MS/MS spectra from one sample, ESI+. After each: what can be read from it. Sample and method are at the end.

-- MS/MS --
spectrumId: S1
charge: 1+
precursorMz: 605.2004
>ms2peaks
232.0706 Th, 100 = C11H13NaO4+•
177.0573 Th, 21
231.0663 Th, 15 = C13H11O4+
147.0461 Th, 15
395.1156 Th, 12
89.0605 Th, 7 = C4H9O2+
217.0497 Th, 7 = C12H9O4+
233.0787 Th, 7 = C11H14NaO4+
133.0869 Th, 6 = C6H13O3+
127.0405 Th, 5
86.0972 Th, 5
166.8157 Th, 4
278.1944 Th, 4
123.0817 Th, 4
472.1870 Th, 4
179.0349 Th, 4
98.8616 Th, 3
119.0498 Th, 3
C31H34NaO11+; most likely C31H34O11 as [M+Na]+. No structure assigned. tR 3.8 min.

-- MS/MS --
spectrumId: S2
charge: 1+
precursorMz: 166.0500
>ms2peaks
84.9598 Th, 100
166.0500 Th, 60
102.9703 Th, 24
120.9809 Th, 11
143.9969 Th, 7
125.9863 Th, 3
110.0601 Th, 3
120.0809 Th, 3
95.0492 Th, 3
Reads as calcium adduct ion (CaC2H12N3O3+). tR 3.8 min.

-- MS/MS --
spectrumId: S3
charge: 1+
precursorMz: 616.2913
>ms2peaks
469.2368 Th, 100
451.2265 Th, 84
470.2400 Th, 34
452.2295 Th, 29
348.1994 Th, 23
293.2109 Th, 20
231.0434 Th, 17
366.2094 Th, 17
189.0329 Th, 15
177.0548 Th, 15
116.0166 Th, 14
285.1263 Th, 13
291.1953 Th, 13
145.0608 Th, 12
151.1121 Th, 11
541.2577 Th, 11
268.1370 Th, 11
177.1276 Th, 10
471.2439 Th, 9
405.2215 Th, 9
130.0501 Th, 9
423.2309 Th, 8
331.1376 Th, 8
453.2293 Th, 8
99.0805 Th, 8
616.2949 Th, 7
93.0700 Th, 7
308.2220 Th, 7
Neutral losses: C2H5NO2 to 541.2577. Low-mass fragments fit 151.1121 C10H15O+, 145.0608 C5H9N2O3+, 130.0501 C5H8NO3+, 93.0700 C7H9+. tR 3.8 min.

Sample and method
Organism or sample type: Zea mays
MS platform: Q-Exactive
Preparation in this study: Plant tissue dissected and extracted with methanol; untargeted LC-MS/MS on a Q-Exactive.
Material: corn plant tissue
Treatment: untreated control
Extract: methanol
Data set: Corn-Bacillus Interaction V
MassIVE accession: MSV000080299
